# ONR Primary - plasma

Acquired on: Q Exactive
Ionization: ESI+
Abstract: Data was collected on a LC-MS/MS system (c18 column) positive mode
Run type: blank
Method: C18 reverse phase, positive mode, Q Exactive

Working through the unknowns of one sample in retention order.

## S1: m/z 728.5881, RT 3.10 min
57.0704:290[C4H9+] 69.0703:59[C5H9+] 71.0859:307[C5H11+] 73.0651:76[C4H9O+] 83.0856:64[C6H11+] 85.1013:203[C6H13+] 87.0443:85[C4H7O2+] 89.0598:999 97.1013:100[C7H13+] 111.1170:50[C8H15+] 117.0912:73[C6H13O2+] 130.0863:47 133.0859:516 177.1122:167
Annotation?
[M+NH4]+ of C38H78O11; a weak lead is CCCCCCCCCCCCCCCCCCOCCOCCOCCOCCOCCOCCOCCOCCOCCOCCO or something close to it. Likely class: Organooxygen compounds. Confidence 0.69.
Ranked candidates for C38H78O11 [M+NH4]+: 0.69 CCCCCCCCCCCCCCCCCCOCCOCCOCCOCCOCCOCCOCCOCCOCCOCCO | 0.31 something else

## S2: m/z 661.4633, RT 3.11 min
57.0704:232[C4H9+] 67.0546:157[C5H7+] 71.0859:189[C5H11+] 74.0967:388 83.0858:91[C6H11+] 85.1013:98[C6H13+] 89.0598:434 95.0855:124[C7H11+] 109.1012:270[C8H13+] 133.0859:232 195.0990:166[C9H16NaO3+] 405.2241:199[C21H34NaO6+] 489.3550:298[C28H50NaO5+] 661.4643:999[C37H66NaO8+ precursor]
What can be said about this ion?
Tentative composition C37H66NaO8+.

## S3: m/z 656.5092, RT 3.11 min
57.0704:313[C4H9+] 59.0496:209[C3H7O+] 67.0546:479[C5H7+] 69.0451:142 71.0858:324[C5H11+] 81.0700:157[C6H9+] 83.0857:137[C6H11+] 85.1013:196[C6H13+] 89.0598:201 95.0855:243[C7H11+] 109.1012:999[C8H13+] 173.1172:262[C9H17O3+] 383.2431:678[C21H35O6+] 467.3731:704[C28H51O5+]
What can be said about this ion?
C37H70NO8+; most likely C37H66O8 as [M+NH4]+. No structure assigned. Likely class: Glycerolipids. Confidence 0.91.

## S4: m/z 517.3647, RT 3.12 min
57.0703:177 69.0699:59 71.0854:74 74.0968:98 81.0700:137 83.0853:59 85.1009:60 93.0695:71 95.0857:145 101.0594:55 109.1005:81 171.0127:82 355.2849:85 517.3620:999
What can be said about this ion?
Tentative formulas, best first: C30H49N2O5+ (73% of fragment height). Small ions: 101.0594 C5H9O2+, 95.0857 C7H11+, 93.0695 C7H9+, 85.1009 C6H13+, 83.0853 C6H11+, 81.0700 C6H9+, 74.0968 C4H12N+, 71.0854 C5H11+, 69.0699 C5H9+, 57.0703 C4H9+.

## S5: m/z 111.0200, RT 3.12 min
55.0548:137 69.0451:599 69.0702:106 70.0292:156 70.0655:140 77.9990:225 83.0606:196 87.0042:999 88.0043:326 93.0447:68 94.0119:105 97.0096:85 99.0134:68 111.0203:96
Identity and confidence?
No annotation.

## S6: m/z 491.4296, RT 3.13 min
57.0704:969[C4H9+] 59.0496:569[C3H7O+] 71.0858:999[C5H11+] 81.0700:103[C6H9+] 85.1013:741[C6H13+] 89.0598:498 95.0856:111[C7H11+] 97.1011:112[C7H13+] 99.1170:107[C7H15+] 117.0909:176[C6H13O2+] 133.0859:197 171.1379:177[C10H19O2+] 185.1535:328[C11H21O2+] 199.1692:183[C12H23O2+]
Annotation?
Tentative composition C28H59O6+. This ion alone may not settle the call. Confidence 0.78.

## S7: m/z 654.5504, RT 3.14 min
57.0704:999[C4H9+] 59.0496:612[C3H7O+] 69.0450:276 69.0702:159[C5H9+] 71.0858:963[C5H11+] 83.0857:121[C6H11+] 85.1013:698[C6H13+] 89.0597:289 95.0857:108[C7H11+] 97.1011:145[C7H13+] 103.0754:219[C5H11O2+] 117.0912:130[C6H13O2+] 171.0139:331[C3H7O8+] 185.0294:158[C4H9O8+]
Which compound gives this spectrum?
[M+NH4]+ of C35H72O9; a weak lead is CCCCCCCCCCCCCCOCC(C)OCC(C)OCC(C)OCC(C)OCC(C)OCCOCCOCCO or something close to it. Confidence 0.51.
Ranked candidates for C35H72O9 [M+NH4]+: 0.33 CCCCCCCCCCCCCCOCC(C)OCC(C)OCC(C)OCC(C)OCC(C)OCCOCCOCCO | 0.10 CCCCCCCCCCCCCCCOCC(C)OCC(C)OCC(C)OCC(C)OCCOCCOCCOCCO | 0.07 CCCCCCCCCCCCCOCC(C)OCC(C)OCC(C)OCC(C)OCC(C)OCC(C)OCCOCCO | 0.50 something else

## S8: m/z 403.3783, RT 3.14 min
57.0704:732[C4H9+] 59.0496:382[C3H7O+] 71.0859:805[C5H11+] 83.0857:63[C6H11+] 85.1013:566[C6H13+] 89.0598:999 97.1012:64[C7H13+] 117.0909:71[C6H13O2+] 129.0183:118 133.0860:151 151.0966:263[C6H15O4+] 209.0480:150 210.0483:76 283.2632:122
Best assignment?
[M+H]+ of C24H50O4; a weak lead is 2-[2-(2-octadecoxyethoxy)ethoxy]ethanol, CCCCCCCCCCCCCCCCCCOCCOCCOCCO or something close to it. Likely class: Organooxygen compounds. Confidence 0.68.
Ranked candidates for C24H50O4 [M+H]+: 0.68 2-[2-(2-octadecoxyethoxy)ethoxy]ethanol, CCCCCCCCCCCCCCCCCCOCCOCCOCCO | 0.32 something else

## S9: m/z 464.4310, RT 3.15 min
57.0704:996[C4H9+] 59.0496:468[C3H7O+] 69.0702:116[C5H9+] 71.0858:999[C5H11+] 85.1013:704[C6H13+] 89.0598:633 97.1013:112[C7H13+] 117.0910:175[C6H13O2+] 133.0859:239 171.1381:112[C10H19O2+] 195.1227:185[C8H19O5+] 283.2627:142 284.2662:294 447.4066:127
What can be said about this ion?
[M+NH4]+ of C26H54O5; a weak lead is 2-[2-[2-(2-octadecoxyethoxy)ethoxy]ethoxy]ethanol, CCCCCCCCCCCCCCCCCCOCCOCCOCCOCCO or something close to it. Likely class: Organooxygen compounds. Confidence 0.52.
Ranked candidates for C26H54O5 [M+NH4]+: 0.42 2-[2-[2-(2-octadecoxyethoxy)ethoxy]ethoxy]ethanol, CCCCCCCCCCCCCCCCCCOCCOCCOCCOCCO | 0.58 something else

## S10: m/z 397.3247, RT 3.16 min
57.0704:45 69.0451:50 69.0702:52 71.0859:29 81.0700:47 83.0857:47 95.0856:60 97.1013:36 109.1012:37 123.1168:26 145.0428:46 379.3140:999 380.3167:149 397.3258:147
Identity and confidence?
Tentative formulas, best first: C23H45N2OS+ (86% of fragment height). Precursor loses H2O to 379.3140. Small ions: 95.0856 C7H11+, 69.0702 C5H9+, 69.0451 C3H5N2+.

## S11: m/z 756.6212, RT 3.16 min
57.0704:899[C4H9+] 59.0497:418[C3H7O+] 69.0703:156[C5H9+] 71.0859:999[C5H11+] 73.0651:116[C4H9O+] 83.0857:145[C6H11+] 85.1013:715[C6H13+] 89.0598:976 97.1013:213[C7H13+] 103.0754:211[C5H11O2+] 111.1170:131[C8H15+] 117.0909:139[C6H13O2+] 131.1068:142[C7H15O2+] 133.0858:130
What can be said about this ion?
[M+NH4]+ of C40H82O11; a weak lead is CCCCCCCCCCCCCCCOCC(C)OCC(C)OCC(C)OCC(C)OCC(C)OCCOCCOCCOCCOCCO or something close to it. Likely class: Organooxygen compounds. Confidence 0.52.

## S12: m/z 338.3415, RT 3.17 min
57.0704:489[C4H9+] 69.0702:637[C5H9+] 71.0859:359[C5H11+] 81.0701:422[C6H9+] 83.0857:724[C6H11+] 95.0856:465[C7H11+] 97.1012:708[C7H13+] 109.1012:314[C8H13+] 111.1169:344[C8H15+] 121.1012:288[C9H13+] 135.1168:330[C10H15+] 303.3043:341[C22H39+] 321.3150:405[C22H41O+] 338.3416:999[C22H44NO+ precursor]
Annotation?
C22H44NO+; most likely C22H43NO as [M+H]+. No structure assigned. Likely class: Fatty Acyls. Confidence 0.95.

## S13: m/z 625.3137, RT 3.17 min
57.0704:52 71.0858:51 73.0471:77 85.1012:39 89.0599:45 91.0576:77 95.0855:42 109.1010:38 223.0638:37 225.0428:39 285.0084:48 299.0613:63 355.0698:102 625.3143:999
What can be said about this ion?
Ion formula C34H50KO8+; adduct and structure open. This ion alone may not settle the call.

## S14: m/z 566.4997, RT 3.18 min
57.0704:969[C4H9+] 59.0496:718[C3H7O+] 69.0702:181[C5H9+] 71.0858:999[C5H11+] 83.0857:150[C6H11+] 85.1013:729[C6H13+] 87.0804:133[C5H11O+] 89.0597:279 97.1012:168[C7H13+] 103.0753:258[C5H11O2+] 117.0911:168[C6H13O2+] 282.2777:298 299.2940:182[C19H39O2+] 310.3079:256
Which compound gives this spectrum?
C31H68NO7+; most likely C31H64O7 as [M+NH4]+. No structure assigned. Confidence 0.79.
Ranked candidates for C31H64O7 [M+NH4]+: 0.11 CCCCCCCCCCCCCCCOCC(C)OCC(C)OCC(C)OCC(C)OCCOCCO | 0.07 CCCCCCCCCCCCCCCCOCC(C)OCC(C)OCC(C)OCCOCCOCCO (in silico) | 0.05 CCCCCCCCCCCCCOCC(C)OCC(C)OCC(C)OCC(C)OCC(C)OCC(C)O (in silico) | 0.77 something else

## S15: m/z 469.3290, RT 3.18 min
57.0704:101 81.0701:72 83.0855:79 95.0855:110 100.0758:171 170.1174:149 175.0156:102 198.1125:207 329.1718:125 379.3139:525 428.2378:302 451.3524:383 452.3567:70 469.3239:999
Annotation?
Small ions: 170.1174 C9H16NO2+, 100.0758 C5H10NO+, 95.0855 C7H11+, 83.0855 C6H11+, 81.0701 C6H9+, 57.0704 C4H9+.

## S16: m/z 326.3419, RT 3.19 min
57.0704:75[C4H9+] 69.0702:38[C5H9+] 71.0859:54[C5H11+] 74.0602:63[C3H8NO+] 81.0701:49[C6H9+] 83.0857:34[C6H11+] 85.1013:33[C6H13+] 88.0758:47[C4H10NO+] 89.0595:42 95.0855:51[C7H11+] 261.8950:42 284.2945:261[C18H38NO+] 285.2981:136 326.3422:999[C21H44NO+ precursor]
What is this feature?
C21H44NO+; most likely C21H43NO as [M+H]+. No structure assigned. Confidence 0.82.

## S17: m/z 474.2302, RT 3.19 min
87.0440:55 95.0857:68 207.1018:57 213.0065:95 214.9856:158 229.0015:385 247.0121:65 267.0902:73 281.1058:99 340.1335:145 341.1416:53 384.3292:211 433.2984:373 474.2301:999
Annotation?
Small ions: 95.0857 C7H11+, 87.0440 C4H7O2+.

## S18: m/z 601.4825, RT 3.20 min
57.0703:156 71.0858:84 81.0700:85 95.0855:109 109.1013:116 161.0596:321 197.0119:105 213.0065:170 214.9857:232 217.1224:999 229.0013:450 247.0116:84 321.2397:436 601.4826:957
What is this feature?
Small ions: 109.1013 C8H13+, 95.0855 C7H11+, 81.0700 C6H9+, 71.0858 C5H11+, 57.0703 C4H9+.

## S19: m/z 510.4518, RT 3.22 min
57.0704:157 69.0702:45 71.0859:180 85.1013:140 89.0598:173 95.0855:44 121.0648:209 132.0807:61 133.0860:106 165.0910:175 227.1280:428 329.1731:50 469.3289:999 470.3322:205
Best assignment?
Small ions: 133.0860 C6H13O3+, 132.0807 C9H10N+, 121.0648 C8H9O+, 89.0598 C4H9O2+, 85.1013 C6H13+, 71.0859 C5H11+, 57.0704 C4H9+. Possible markers: 89.0598 (polyethylene glycol unit).

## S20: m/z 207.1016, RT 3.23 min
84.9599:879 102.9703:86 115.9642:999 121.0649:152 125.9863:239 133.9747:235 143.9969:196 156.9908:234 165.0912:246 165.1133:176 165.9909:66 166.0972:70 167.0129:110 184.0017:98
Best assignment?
Probably not a sample metabolite as such: calcium adduct ion, CaC6H19N2O3+. Confidence 0.52.

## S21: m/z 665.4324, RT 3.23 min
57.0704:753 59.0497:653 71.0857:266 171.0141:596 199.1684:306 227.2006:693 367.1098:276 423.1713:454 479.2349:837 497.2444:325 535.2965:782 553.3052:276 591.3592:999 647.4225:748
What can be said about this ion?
Tentative formulas, best first: C31H61N4O11+ (92% of fragment height). Precursor loses H2O to 647.4225. Small ions: 71.0857 C5H11+, 59.0497 C3H7O+, 57.0704 C4H9+.

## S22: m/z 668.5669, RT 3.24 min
57.0704:939[C4H9+] 59.0496:602[C3H7O+] 69.0702:206[C5H9+] 71.0858:999[C5H11+] 83.0857:228[C6H11+] 85.1013:755[C6H13+] 87.0805:183[C5H11O+] 89.0597:817 97.1012:216[C7H13+] 103.0753:330[C5H11O2+] 117.0911:166[C6H13O2+] 131.1067:172[C7H15O2+] 171.0142:203[C3H7O8+] 285.2788:201[C18H37O2+]
Best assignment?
[M+NH4]+ of C36H74O9; a weak lead is CCCCCCCCCCCCCCCOCC(C)OCC(C)OCC(C)OCC(C)OCC(C)OCCOCCOCCO or something close to it. Likely class: Organooxygen compounds. Confidence 0.52.
Ranked candidates for C36H74O9 [M+NH4]+: 0.17 CCCCCCCCCCCCCCOCC(C)OCC(C)OCC(C)OCC(C)OCC(C)OCC(C)OCCOCCO | 0.08 CCCCCCCCCCCCCCCOCC(C)OCC(C)OCC(C)OCC(C)OCC(C)OCCOCCOCCO | 0.03 CCCCCCCCCCCCCCCCOCC(C)OCC(C)OCC(C)OCC(C)OCCOCCOCCOCCO (in silico) | 0.72 something else

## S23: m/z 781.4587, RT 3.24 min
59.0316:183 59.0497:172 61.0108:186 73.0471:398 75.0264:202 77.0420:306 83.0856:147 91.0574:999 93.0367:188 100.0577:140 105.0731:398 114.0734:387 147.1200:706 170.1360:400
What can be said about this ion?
Small ions: 83.0856 C6H11+, 59.0497 C3H7O+.

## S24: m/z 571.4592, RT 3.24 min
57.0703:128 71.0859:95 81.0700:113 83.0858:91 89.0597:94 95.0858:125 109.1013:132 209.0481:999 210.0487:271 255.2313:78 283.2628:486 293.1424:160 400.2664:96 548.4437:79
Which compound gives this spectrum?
Small ions: 109.1013 C8H13+, 95.0858 C7H11+, 89.0597 C4H9O2+, 83.0858 C6H11+, 81.0700 C6H9+, 71.0859 C5H11+, 57.0703 C4H9+.

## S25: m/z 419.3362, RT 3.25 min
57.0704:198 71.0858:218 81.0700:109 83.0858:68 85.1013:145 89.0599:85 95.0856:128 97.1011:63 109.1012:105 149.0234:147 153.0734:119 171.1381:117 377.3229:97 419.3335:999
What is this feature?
Small ions: 171.1381 C10H19O2+, 109.1012 C8H13+, 97.1011 C7H13+, 95.0856 C7H11+, 89.0599 C4H9O2+, 85.1013 C6H13+, 83.0858 C6H11+, 81.0700 C6H9+, 71.0858 C5H11+, 57.0704 C4H9+. Possible markers: 89.0599 (polyethylene glycol unit).

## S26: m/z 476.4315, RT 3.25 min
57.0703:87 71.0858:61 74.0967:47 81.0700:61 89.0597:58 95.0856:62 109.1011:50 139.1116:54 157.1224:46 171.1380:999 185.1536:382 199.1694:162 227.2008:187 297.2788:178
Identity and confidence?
Tentative formulas, best first: C27H58NO5+ (87% of fragment height). If right, neutral C27H54O5, [M+NH4]+. Under C27H58NO5+: fragment formulas: 227.2008 C14H27O2+, 199.1694 C12H23O2+, 185.1536 C11H21O2+, 171.1380 C10H19O2+, 157.1224 C9H17O2+, 139.1116 C9H15O+, 109.1011 C8H13+, 95.0856 C7H11+, 81.0700 C6H9+, 71.0858 C5H11+, 57.0703 C4H9+.

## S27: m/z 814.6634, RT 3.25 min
57.0704:822[C4H9+] 59.0497:391[C3H7O+] 69.0702:184[C5H9+] 71.0859:980[C5H11+] 73.0652:154[C4H9O+] 83.0856:131[C6H11+] 85.1013:642[C6H13+] 87.0442:172[C4H7O2+] 89.0598:999 97.1013:259[C7H13+] 111.1170:121[C8H15+] 117.0911:181[C6H13O2+] 131.1068:162[C7H15O2+] 133.0857:164
Which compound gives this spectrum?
[M+NH4]+ of C43H88O12; a weak lead is CCCCCCCCCCCCCCCCCCOCCOCCOCCCCCOCCOCCOCCOCCOCCOCCOCCOCCO or something close to it. Confidence 0.51.

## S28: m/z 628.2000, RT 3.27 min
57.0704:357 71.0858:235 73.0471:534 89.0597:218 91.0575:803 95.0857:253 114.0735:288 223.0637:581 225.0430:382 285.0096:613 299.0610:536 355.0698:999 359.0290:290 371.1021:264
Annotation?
Reads as siloxane background ion. Confidence 0.95.

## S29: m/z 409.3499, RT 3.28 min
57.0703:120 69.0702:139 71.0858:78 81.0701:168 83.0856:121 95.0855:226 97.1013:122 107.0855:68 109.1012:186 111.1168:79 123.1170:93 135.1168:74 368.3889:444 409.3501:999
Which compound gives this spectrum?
Small ions: 135.1168 C10H15+, 123.1170 C9H15+, 111.1168 C8H15+, 109.1012 C8H13+, 107.0855 C8H11+, 97.1013 C7H13+, 95.0855 C7H11+, 83.0856 C6H11+, 81.0701 C6H9+, 71.0858 C5H11+, 69.0702 C5H9+, 57.0703 C4H9+.
